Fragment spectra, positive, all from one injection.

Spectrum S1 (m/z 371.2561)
[[107.0862,6] [C8H11+]; [121.0644,100] [C8H9O+]; [122.0697,4]; [135.0782,8]; [147.0805,16] [C10H11O+]; [161.0956,17] [C11H13O+]; [173.0974,6]; [181.1208,3]; [196.0834,3]; [201.1639,7] [C15H21+]; [219.1736,16] [C15H23O+]; [237.1819,4]; [249.1843,5] [C16H25O2+]; [257.1855,3]; [263.2026,5]; [335.2378,13] [C24H31O+ (loss of 2 H2O)]; [336.2453,4]; [353.2481,29] [C24H33O2+ (loss of H2O)]; [354.2575,4]]
Call: Ion C24H35O3+, likely [M+H]+ of C24H34O3; structure open. Class: Steroids and steroid derivatives. RT = 337 s.
Chance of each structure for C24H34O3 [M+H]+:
3-Oxochola-1,4-dien-24-oic Acid, CC(CCC(=O)O)C1CCC2C3CCC4=CC(=O)C=CC4(C)C3CCC12C: 0.50
CCCCC(=O)OC1CCC2C3CCc4cc(OC)ccc4C3CCC12C: 0.04
not listed: 0.46

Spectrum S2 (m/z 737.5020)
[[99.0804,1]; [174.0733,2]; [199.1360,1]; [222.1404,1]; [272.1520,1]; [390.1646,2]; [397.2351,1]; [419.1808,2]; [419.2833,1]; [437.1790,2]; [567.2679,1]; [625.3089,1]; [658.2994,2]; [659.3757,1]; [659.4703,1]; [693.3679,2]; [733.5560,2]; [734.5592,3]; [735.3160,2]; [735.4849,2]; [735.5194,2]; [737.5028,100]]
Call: Best ion formula, uncertain: C36H74NaO13+. This ion alone may not settle the call. RT = 335 s

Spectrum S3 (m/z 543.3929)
[[89.0601,3]; [199.1687,100] [C12H23O2+]; [200.1725,11]; [525.3649,20]; [526.3665,7]]
Call: Best ion formula, uncertain: C36H51N2O2+. This ion alone may not settle the call. RT = 337 s

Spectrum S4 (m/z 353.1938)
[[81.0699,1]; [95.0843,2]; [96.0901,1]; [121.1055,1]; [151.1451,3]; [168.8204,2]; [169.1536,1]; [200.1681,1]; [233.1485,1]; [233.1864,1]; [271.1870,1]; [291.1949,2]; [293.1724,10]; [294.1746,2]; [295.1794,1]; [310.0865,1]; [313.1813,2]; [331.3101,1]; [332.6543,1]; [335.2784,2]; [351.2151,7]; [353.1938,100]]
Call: Best ion formula, uncertain: C17H30NaO6+. RT = 333 s

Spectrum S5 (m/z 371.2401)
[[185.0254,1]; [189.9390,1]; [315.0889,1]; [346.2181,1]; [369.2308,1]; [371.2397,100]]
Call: Best ion formula, uncertain: C18H36NaO6+. A better scan would help confirm this. RT = 334 s

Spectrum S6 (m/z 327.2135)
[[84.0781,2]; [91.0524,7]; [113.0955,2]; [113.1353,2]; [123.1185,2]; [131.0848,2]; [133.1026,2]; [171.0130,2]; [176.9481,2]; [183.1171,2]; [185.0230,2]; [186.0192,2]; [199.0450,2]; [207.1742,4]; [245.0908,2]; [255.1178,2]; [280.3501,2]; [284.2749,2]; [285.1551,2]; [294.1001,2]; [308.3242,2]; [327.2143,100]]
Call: Ion formula C16H32NaO5+; adduct and structure open. This ion alone may not settle the call. RT = 332 s

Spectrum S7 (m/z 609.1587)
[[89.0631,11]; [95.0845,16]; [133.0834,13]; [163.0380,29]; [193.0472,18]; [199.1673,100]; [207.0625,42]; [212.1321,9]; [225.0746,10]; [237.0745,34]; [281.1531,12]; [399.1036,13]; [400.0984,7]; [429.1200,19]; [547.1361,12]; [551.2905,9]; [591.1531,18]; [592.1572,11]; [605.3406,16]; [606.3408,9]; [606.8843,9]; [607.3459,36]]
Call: Ion formula C31H29O13+; adduct and structure open. A better scan would help confirm this. RT = 338 s

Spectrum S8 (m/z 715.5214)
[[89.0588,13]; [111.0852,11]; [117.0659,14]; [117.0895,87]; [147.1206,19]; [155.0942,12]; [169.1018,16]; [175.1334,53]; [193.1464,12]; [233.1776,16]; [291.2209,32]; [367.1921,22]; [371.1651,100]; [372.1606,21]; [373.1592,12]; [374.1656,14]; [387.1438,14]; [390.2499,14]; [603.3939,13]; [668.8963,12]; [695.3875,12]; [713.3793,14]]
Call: Best ion formula, uncertain: C36H75O13+. RT = 333 s

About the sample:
Source: Homo sapiens
Acquired on: maXis
Preparation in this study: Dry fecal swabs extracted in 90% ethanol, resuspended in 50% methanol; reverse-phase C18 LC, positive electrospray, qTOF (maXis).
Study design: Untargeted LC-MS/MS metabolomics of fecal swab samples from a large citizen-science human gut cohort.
Material: feces
Extract: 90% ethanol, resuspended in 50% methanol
Data set: AmericanGut3K dataset
